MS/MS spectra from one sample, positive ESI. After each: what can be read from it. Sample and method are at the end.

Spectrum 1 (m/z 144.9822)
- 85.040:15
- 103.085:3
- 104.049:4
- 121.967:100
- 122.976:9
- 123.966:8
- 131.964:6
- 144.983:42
Reads as inorganic or metal-containing ion. (p = 0.80). Eluted at 8.2 min.

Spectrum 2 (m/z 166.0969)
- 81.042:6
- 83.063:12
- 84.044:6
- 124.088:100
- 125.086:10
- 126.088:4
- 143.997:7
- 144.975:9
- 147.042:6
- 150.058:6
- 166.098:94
Best ion formula, uncertain: C8H12N3O+. A better scan would help confirm this. Eluted at 7.5 min.

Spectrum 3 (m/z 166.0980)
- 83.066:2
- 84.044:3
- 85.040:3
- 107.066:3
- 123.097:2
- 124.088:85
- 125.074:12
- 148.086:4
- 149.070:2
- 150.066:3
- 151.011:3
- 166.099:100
Precursor loses C2H2O to 124.088. Candidate ion formulas, none certain: C8H12N3O+ 0.93. Top candidate: [M+H]+ of C8H11N3O. Eluted at 8.3 min.

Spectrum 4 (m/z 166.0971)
- 84.046:11
- 84.958:5
- 85.037:4
- 107.060:8 [C6H7N2+ (C2H5NO lost)]
- 109.062:4
- 122.072:4
- 124.088:92 [C6H10N3+ (C2H2O lost)]
- 125.076:8
- 126.071:3
- 126.097:5
- 148.088:5 [C8H10N3+ (H2O lost)]
- 166.099:100 [precursor]
C8H12N3O+; most likely C8H11N3O as [M+H]+. No structure assigned. (p = 0.88). Eluted at 7.9 min.
Structure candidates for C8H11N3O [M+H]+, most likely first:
- CC(=O)Nc1ccc(C)c(N)n1 (in silico) (8%)
- CC(=O)Nc1cc(C)cc(N)n1 (in silico) (4%)
- CC(=O)Nc1nc(N)ccc1C (in silico) (3%)
- other (85%)

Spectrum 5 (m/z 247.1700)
- 107.026:11
- 109.102:7 [C8H13+ (C8H10O2 lost)]
- 124.088:100
- 124.130:18
- 125.086:8
- 148.090:12
- 165.107:6
- 189.114:7
- 190.101:25
- 191.085:6
- 196.022:6
- 203.005:8
- 205.089:7
- 206.120:5
- 207.103:6
- 218.969:8
- 222.150:9
- 247.167:32 [precursor]
Best ion formula, uncertain: C16H23O2+. (p = 0.81). Eluted at 8.1 min.

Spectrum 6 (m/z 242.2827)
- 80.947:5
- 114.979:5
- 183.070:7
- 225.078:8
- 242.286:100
Best ion formula, uncertain: C16H36N+. A better scan would help confirm this. Eluted at 7.8 min.

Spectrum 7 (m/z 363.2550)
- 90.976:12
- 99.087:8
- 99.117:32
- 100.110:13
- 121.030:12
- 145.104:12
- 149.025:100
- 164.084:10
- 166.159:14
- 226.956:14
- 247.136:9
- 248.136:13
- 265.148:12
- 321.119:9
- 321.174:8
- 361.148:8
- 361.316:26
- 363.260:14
Best ion formula, uncertain: C22H35O4+. Eluted at 7.8 min.

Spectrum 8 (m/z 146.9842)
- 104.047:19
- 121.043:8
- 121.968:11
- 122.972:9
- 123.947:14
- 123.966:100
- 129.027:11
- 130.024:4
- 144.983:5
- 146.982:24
Reads as inorganic or metal-containing ion. (p = 0.80). Eluted at 8.2 min.

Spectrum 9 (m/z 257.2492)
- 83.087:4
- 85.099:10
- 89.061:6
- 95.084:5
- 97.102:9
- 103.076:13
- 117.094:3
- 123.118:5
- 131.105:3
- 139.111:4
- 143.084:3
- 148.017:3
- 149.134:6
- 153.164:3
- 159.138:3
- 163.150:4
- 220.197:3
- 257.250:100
Best ion formula, uncertain: C16H33O2+. Eluted at 7.5 min.

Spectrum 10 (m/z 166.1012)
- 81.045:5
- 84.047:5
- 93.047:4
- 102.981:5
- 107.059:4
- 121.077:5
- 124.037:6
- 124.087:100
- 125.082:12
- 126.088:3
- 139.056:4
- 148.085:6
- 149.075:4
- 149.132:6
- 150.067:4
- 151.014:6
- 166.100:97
No annotation. Eluted at 7.6 min.

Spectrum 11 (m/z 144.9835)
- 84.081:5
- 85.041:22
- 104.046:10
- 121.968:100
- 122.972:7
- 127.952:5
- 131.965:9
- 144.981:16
Best ion formula, uncertain: C5H2N2NaS+. A better scan would help confirm this. Some main peaks are unassigned, so the spectrum may be mixed. Eluted at 7.9 min.

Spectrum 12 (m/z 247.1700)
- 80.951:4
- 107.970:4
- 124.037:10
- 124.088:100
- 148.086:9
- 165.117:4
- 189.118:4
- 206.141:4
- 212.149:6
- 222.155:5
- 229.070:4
Best ion formula, uncertain: C16H23O2+. A better scan would help confirm this. (p = 0.82). Eluted at 7.8 min.

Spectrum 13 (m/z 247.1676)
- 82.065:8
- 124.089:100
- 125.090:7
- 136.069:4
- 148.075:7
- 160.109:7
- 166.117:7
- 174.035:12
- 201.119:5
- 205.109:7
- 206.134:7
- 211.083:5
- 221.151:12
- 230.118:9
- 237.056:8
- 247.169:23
The ion is C12H19N6+. A better scan would help confirm this. Some main peaks are unassigned, so the spectrum may be mixed. Eluted at 8.1 min.

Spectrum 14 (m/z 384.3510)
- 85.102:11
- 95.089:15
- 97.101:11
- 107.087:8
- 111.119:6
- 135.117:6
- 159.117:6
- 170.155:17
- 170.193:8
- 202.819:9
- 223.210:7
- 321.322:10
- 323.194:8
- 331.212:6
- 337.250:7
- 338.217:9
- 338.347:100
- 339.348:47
The ion is C23H46NO3+. A better scan would help confirm this. Eluted at 7.6 min.

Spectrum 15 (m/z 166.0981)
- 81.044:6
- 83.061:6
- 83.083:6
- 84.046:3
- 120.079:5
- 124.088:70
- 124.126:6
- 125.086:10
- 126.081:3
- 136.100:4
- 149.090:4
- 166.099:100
Precursor loses C2H2O to 124.088. Small ions: 83.061 C4H7N2+. Candidate ion formulas, none certain: C8H12N3O+ 0.19. Eluted at 7.6 min.

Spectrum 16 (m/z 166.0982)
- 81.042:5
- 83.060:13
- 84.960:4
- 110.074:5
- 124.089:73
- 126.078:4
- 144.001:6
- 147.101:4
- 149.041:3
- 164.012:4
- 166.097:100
Best ion formula, uncertain: C8H12N3O+. A better scan would help confirm this. Eluted at 7.6 min.

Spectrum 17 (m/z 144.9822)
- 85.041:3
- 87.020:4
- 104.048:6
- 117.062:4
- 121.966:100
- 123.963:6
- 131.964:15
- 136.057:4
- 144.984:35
Reads as inorganic or metal-containing ion. (p = 0.80). Eluted at 7.9 min.

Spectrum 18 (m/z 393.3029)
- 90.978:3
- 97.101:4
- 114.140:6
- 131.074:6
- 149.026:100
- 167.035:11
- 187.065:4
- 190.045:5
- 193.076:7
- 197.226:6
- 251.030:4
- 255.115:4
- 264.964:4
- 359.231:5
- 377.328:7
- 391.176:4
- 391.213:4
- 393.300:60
Best ion formula, uncertain: C24H41O4+. A better scan would help confirm this. Some main peaks are unassigned, so the spectrum may be mixed. Eluted at 8.2 min.

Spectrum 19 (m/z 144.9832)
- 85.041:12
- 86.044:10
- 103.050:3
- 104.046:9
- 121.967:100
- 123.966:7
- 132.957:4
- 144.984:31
Best ion formula, uncertain: C5H2N2NaS+. A better scan would help confirm this. Some main peaks are unassigned, so the spectrum may be mixed. Eluted at 8.0 min.

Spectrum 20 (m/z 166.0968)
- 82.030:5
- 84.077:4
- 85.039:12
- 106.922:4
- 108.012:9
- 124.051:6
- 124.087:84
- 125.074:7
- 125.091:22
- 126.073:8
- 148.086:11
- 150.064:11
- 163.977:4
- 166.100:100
Precursor loses H2O to 148.086. Candidate ion formulas, none certain: C8H12N3O+ 0.53. Top candidate: [M+H]+ of C8H11N3O. If C8H12N3O+: main product ions: 148.086 C8H10N3+, 124.087 C6H10N3+, 124.051 C5H6N3O+, 85.039 C3H5N2O+. Eluted at 7.9 min.

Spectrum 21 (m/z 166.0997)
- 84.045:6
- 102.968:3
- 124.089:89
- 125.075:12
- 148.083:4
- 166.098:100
C8H12N3O+; most likely C8H11N3O as [M+H]+. No structure assigned. Eluted at 7.9 min.

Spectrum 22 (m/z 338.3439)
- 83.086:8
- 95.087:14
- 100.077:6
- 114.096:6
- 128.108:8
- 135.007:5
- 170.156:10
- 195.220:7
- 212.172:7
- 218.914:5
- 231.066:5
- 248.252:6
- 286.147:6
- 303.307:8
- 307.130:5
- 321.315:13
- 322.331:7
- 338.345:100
Best ion formula, uncertain: C22H44NO+. Eluted at 8.2 min.

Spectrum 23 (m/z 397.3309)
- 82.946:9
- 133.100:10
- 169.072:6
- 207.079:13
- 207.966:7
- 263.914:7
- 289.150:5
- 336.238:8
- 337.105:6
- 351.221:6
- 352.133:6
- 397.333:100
Best ion formula, uncertain: C24H45O4+. Another ion of the same compound would help confirm this. Eluted at 7.8 min.

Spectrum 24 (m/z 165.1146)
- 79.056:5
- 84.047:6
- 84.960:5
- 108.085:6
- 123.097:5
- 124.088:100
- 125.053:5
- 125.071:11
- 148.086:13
Candidate ion formulas, none certain: C8H13N4+ 0.76. If C8H13N4+: peaks explained: 148.086 C8H10N3+, 124.088 C6H10N3+. Eluted at 7.7 min.

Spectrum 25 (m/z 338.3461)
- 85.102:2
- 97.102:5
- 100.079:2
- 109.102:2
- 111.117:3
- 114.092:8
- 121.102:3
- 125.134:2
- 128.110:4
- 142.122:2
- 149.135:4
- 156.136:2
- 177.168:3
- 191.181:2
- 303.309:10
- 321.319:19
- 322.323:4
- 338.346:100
Precursor loses NH3 to 321.319, H2O + NH3 to 303.309. Small ions: 125.134 C9H17+, 121.102 C9H13+, 114.092 C6H12NO+, 111.117 C8H15+, 109.102 C8H13+, 97.102 C7H13+, 85.102 C6H13+. Eluted at 8.3 min.

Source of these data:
Acquired on: impact
Study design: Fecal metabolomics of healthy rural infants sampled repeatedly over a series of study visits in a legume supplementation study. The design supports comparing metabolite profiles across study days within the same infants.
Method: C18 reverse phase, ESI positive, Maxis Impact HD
Run type: blank
Project: Malawi Legume Study
MassIVE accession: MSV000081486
